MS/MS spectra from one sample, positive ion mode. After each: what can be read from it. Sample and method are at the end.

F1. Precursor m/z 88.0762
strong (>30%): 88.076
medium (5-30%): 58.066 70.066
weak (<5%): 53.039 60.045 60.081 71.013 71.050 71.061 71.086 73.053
Ion C4H10NO+, likely [M+H]+ of C4H9NO; structure open. Eluted at 33.9 min.
Peak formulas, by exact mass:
  88.076 C4H10NO+ (precursor)
  71.050 C4H7O+ (NH3 lost)
  70.066 C4H8N+ (H2O lost)
  60.081 C3H10N+ (CO lost)
  60.045 C2H6NO+ (C2H4 lost)
  58.066 C3H8N+ (CH2O lost)
  53.039 C4H5+ (H2O + NH3 lost)
Possible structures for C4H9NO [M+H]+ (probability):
  2-methylazetidin-2-ol, CC1(O)CCN1: 0.07
  3-aminobut-3-en-2-ol, C=C(N)C(C)O: 0.05
  1-imino-2-methylpropan-2-ol, CC(C)(O)C=N: 0.03
  other: 0.85

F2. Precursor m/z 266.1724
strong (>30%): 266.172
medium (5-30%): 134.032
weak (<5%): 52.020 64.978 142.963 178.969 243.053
The ion is C13H25NNaO3+. Another ion of the same compound would help confirm this. Eluted at 33.9 min.

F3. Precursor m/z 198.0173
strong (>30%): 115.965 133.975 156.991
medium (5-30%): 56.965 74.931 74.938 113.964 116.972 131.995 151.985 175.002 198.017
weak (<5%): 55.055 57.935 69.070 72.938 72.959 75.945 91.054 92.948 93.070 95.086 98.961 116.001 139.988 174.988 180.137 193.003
Reads as inorganic or metal-containing ion. Eluted at 34.0 min.

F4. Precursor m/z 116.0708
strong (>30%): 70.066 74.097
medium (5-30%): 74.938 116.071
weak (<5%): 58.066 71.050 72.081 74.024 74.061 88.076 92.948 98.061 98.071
Likely Proline, O=C(O)C1CCCN1 or a close isomer (C5H9NO2, [M+H]+). Likely class: Carboxylic acids and derivatives. Eluted at 34.0 min.
Peak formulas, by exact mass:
  116.071 C5H10NO2+ (precursor)
  70.066 C4H8N+ (CH2O2 lost)
Possible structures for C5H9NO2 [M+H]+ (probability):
  Proline, O=C(O)C1CCCN1: 0.40
  2-(prop-1-enylamino)acetic acid, CC=CNCC(=O)O: 0.03
  other: 0.57

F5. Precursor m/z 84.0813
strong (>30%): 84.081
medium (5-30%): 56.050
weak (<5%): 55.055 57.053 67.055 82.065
Neutral losses: C2H4 to 56.050. Small ions: 67.055 C5H7+. No formula scored well. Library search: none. Eluted at 34.0 min.

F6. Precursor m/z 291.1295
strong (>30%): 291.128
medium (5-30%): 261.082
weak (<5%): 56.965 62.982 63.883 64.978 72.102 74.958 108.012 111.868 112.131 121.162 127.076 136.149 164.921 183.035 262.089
Tentative composition C20H20P+. The call may need more than this one scan. Eluted at 34.0 min.

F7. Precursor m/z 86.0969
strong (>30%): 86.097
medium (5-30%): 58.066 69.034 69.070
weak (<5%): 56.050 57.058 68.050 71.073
Neutral losses: NH3 to 69.070, C2H4 to 58.066. No formula scored well. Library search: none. Eluted at 34.0 min.

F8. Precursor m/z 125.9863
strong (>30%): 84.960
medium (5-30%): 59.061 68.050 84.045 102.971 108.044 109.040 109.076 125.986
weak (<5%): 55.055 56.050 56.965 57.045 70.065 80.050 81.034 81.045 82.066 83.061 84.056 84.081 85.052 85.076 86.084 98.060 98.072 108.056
Likely calcium adduct ion: CaC3H4NO2+. Eluted at 34.1 min.

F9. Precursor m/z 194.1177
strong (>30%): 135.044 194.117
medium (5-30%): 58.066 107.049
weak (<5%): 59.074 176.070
[M]+ of C11H16NO2; best candidate, uncertain: (4-carboxyphenyl)methyl-trimethylazanium, C[N+](C)(C)Cc1ccc(C(=O)O)cc1. Eluted at 34.1 min.
Peak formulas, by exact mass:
  194.117 C11H16NO2+ (precursor)
  135.044 C8H7O2+ (C3H9N lost)
  107.049 C7H7O+ (C4H9NO lost)
  58.066 C3H8N+
Possible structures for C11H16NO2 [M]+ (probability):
  (4-carboxyphenyl)methyl-trimethylazanium, C[N+](C)(C)Cc1ccc(C(=O)O)cc1: 0.58
  (3-carboxyphenyl)methyl-trimethylazanium, C[N+](C)(C)Cc1cccc(C(=O)O)c1: 0.06
  other: 0.36

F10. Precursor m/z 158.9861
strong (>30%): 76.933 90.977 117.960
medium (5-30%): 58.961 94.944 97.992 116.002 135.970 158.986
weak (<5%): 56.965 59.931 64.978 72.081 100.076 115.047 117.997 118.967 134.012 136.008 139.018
Reads as inorganic or metal-containing ion. This scan alone may not settle the call. Eluted at 34.1 min.

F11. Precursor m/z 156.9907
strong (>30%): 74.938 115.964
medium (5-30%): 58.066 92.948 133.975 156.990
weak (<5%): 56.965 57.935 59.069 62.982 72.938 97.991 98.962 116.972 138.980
Reads as inorganic or metal-containing ion. Eluted at 34.1 min.

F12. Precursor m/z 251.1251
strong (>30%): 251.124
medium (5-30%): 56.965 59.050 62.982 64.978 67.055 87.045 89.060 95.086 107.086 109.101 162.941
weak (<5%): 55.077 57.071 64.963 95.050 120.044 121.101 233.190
Small ions: 121.101 C9H13+, 109.101 C8H13+, 107.086 C8H11+, 95.086 C7H11+, 89.060 C4H9O2+. No formula scored well. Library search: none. Eluted at 34.1 min.

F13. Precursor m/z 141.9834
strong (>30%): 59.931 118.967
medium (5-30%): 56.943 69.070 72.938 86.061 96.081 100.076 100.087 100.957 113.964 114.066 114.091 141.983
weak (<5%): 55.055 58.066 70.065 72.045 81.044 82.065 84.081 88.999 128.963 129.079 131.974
No formula scored well. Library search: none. Eluted at 34.1 min.

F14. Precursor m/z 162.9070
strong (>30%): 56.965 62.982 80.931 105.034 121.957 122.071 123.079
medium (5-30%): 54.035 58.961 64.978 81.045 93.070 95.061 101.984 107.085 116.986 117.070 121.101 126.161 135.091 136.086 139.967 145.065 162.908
No formula scored well. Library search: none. Eluted at 34.1 min.

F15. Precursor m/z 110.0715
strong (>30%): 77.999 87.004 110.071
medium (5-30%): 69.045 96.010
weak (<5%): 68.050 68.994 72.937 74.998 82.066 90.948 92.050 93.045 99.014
Ion C5H8N3+, likely [M+H]+ of C5H7N3; structure open. Much of the strong signal is not assigned to this ion. Eluted at 34.1 min.

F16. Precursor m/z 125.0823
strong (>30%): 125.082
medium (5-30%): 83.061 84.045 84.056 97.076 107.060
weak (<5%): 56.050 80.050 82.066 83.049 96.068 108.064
Small ions: 97.076 C5H9N2+, 84.056 C3H6N3+, 84.045 C4H6NO+, 83.061 C4H7N2+. No formula scored well. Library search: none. Eluted at 34.1 min.

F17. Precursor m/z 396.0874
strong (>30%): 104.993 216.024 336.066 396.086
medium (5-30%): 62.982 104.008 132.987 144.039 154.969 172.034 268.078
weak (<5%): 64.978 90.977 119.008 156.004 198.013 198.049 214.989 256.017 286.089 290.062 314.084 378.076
Neutral losses: C2H4O2 to 336.066, C6H12O6 to 216.024. No formula scored well. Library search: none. Eluted at 34.1 min.

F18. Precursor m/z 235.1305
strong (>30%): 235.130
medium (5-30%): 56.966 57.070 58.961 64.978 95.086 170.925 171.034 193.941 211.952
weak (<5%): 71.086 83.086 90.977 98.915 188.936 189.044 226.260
Small ions: 95.086 C7H11+, 83.086 C6H11+, 71.086 C5H11+. No formula scored well. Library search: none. Eluted at 34.1 min.

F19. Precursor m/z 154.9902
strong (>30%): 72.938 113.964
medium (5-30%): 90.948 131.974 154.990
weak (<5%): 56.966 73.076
Reads as inorganic or metal-containing ion. Eluted at 34.3 min.

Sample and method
MS platform: Q Exactive Plus
This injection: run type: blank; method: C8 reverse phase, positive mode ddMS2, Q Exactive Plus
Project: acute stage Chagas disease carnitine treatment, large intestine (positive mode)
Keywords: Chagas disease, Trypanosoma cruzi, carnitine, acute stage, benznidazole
